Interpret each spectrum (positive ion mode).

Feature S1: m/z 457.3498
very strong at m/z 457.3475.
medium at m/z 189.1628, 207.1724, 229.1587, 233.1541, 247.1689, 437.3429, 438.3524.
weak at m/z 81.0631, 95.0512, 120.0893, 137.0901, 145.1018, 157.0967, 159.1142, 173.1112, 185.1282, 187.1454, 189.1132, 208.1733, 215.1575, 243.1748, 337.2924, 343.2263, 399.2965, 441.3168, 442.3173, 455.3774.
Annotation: Mass differences fit HF to 437.3429. Fragments with one fitting formula: 157.0967 C7H13N2O2+. Formula: undetermined. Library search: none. Eluted at 7.9 min.

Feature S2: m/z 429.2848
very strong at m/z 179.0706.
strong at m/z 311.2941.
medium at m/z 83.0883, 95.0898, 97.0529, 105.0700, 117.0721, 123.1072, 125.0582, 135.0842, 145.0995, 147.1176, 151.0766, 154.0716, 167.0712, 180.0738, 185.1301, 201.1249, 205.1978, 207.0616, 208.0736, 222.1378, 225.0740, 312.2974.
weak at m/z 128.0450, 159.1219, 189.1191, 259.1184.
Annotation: Ion formula probably C24H37N4O3+. Eluted at 8.0 min.
Peak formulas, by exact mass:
  259.1184 C13H15N4O2+
  179.0706 C10H11O3+
  128.0450 C4H6N3O2+
  125.0582 C5H7N3O+•
  105.0700 C8H9+

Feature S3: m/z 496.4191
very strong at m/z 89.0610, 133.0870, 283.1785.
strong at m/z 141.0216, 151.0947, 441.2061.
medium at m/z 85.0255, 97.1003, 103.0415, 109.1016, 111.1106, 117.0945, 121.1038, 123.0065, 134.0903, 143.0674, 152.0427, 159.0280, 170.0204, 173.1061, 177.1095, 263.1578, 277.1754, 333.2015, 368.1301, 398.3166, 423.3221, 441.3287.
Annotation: Ion C26H58NO7+, likely [M+NH4]+ of C26H54O7; structure open. Much of the strong signal is not assigned to this ion. Eluted at 8.0 min.

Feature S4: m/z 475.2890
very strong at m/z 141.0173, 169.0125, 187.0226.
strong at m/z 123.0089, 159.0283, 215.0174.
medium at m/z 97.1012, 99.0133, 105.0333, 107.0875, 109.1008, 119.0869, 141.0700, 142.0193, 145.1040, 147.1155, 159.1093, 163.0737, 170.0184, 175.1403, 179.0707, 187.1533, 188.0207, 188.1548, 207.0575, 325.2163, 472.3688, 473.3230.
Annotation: Ion C24H43O9+, likely [M+H]+ of C24H42O9; structure open. Eluted at 8.0 min.
Structure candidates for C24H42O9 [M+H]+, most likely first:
  0.12 CCCCOC(=O)CC(C(=O)OCCCC)C(C(=O)OCCCC)C(O)C(=O)OCCCC (in silico)
  0.88 something else
Peak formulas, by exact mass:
  325.2163 C22H29O2+
  215.0174 C8H7O7+
  187.0226 C7H7O6+
  179.0707 C10H11O3+
  169.0125 C7H5O5+
  159.0283 C6H7O5+
  147.1155 C11H15+
  141.0700 C11H9+
  141.0173 C6H5O4+
  109.1008 C8H13+
  105.0333 C7H5O+
  97.1012 C7H13+

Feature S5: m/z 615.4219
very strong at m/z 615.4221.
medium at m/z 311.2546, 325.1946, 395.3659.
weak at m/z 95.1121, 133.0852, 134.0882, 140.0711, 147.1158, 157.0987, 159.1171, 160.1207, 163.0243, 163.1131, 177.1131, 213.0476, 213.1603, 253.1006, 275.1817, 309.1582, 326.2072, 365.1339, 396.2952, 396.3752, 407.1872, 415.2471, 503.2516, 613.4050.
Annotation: Ion formula probably C35H60NaO7+. Eluted at 8.0 min.

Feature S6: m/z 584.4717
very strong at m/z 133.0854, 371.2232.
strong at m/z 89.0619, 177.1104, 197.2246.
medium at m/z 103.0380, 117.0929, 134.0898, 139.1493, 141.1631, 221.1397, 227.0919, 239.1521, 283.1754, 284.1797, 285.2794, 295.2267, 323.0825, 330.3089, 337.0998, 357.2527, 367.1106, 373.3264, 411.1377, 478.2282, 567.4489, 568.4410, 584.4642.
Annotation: Tentatively CCCCCCCCCCCCCCOCCOCCOCCOCCOCCOCCOCCOCCO or a related isomer (C30H62O9, [M+NH4]+). Eluted at 8.1 min.

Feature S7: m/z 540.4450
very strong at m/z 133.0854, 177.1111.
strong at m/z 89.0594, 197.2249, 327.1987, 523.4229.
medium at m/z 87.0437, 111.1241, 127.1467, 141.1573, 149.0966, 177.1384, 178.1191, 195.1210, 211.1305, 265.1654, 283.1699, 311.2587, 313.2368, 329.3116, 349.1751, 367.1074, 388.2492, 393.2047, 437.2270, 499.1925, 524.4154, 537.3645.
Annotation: Ion C28H62NO8+, likely [M+NH4]+ of C28H58O8; structure open. Class: Organooxygen compounds. Eluted at 8.1 min.
Structure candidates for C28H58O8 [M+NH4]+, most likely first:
  0.38 CCCCCCCCCCCCCCOCCOCCOCCOCCOCCOCCOCCO
  0.62 something else
Peak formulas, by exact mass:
  524.4154 C27H58NO8+
  327.1987 C14H31O8+
  197.2249 C14H29+
  149.0966 C10H13O+
  87.0437 C4H7O2+

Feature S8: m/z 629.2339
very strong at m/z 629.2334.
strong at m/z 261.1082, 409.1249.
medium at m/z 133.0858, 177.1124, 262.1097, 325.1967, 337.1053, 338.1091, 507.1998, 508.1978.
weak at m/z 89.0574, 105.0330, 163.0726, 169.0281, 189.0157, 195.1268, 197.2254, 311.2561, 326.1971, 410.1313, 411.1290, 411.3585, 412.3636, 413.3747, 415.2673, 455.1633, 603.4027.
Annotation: Ion formula probably C34H38NaO10+. Eluted at 8.1 min.
Peak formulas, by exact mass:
  629.2334 C34H38NaO10+ precursor
  455.1633 C32H23O3+
  410.1313 C21H23NaO7+•
  338.1091 C27H14+•
  261.1082 C13H18NaO4+
  197.2254 C14H29+
  189.0157 C8H6NaO4+
  163.0726 C8H12NaO2+
  105.0330 C7H5O+

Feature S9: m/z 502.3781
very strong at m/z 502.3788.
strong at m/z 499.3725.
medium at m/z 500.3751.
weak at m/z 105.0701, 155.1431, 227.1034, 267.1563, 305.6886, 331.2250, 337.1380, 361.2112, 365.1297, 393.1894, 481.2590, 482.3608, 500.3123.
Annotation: Fragments with one fitting formula: 155.1431 C10H19O+, 105.0701 C8H9+. Formula: undetermined. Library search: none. Eluted at 8.1 min.

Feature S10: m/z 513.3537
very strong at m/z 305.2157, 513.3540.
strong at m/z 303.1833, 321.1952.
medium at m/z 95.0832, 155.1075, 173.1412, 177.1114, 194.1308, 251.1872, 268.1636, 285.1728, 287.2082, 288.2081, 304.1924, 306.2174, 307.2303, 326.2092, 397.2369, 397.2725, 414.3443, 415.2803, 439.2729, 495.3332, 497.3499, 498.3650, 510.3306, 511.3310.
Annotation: Ion formula probably C32H49O5+. A better scan would help confirm this. Much of the strong signal is not assigned to this ion. Eluted at 8.1 min.

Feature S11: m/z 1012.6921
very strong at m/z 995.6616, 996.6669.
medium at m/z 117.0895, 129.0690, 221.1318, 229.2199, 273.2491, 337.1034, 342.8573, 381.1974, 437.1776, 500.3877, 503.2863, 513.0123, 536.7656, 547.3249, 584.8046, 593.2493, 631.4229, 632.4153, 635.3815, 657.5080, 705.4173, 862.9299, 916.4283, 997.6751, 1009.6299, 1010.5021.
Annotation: Fragments with one fitting formula: 129.0690 C10H9+. Formula: undetermined. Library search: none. Eluted at 8.2 min.

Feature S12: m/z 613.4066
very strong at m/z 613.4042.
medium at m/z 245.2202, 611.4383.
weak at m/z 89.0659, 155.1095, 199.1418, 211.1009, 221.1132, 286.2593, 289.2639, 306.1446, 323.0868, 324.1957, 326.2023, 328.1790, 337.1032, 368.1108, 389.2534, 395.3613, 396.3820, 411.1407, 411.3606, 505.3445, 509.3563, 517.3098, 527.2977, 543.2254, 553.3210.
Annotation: Ion formula probably C35H58NaO7+. A better scan would help confirm this. Eluted at 8.3 min.

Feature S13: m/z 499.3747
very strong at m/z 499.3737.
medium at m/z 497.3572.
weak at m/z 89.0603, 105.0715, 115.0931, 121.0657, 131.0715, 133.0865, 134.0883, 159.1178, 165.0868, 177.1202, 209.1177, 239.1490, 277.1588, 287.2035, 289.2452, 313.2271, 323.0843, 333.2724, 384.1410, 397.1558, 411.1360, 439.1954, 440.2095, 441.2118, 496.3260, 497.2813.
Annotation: Ion formula probably C30H52NaO4+. Eluted at 8.3 min.

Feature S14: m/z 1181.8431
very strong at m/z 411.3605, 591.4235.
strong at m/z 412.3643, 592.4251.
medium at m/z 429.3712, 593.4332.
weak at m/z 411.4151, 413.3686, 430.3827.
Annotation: The ion is C70H117O14+. Much of the strong signal is not assigned to this ion. Eluted at 8.3 min.

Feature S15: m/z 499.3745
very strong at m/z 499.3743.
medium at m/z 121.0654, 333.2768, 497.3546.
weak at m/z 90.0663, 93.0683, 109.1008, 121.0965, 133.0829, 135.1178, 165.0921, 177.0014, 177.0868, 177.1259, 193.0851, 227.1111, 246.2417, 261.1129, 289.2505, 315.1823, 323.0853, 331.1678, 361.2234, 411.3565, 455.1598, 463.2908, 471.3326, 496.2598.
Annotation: Ion formula probably C30H52NaO4+. A better scan would help confirm this. Eluted at 8.3 min.

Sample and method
Sample origin: Homo sapiens
Acquired on: maXis
Study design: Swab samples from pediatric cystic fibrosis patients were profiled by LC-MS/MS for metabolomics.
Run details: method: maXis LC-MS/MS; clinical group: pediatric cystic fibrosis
Dataset: Pediatric CF samples
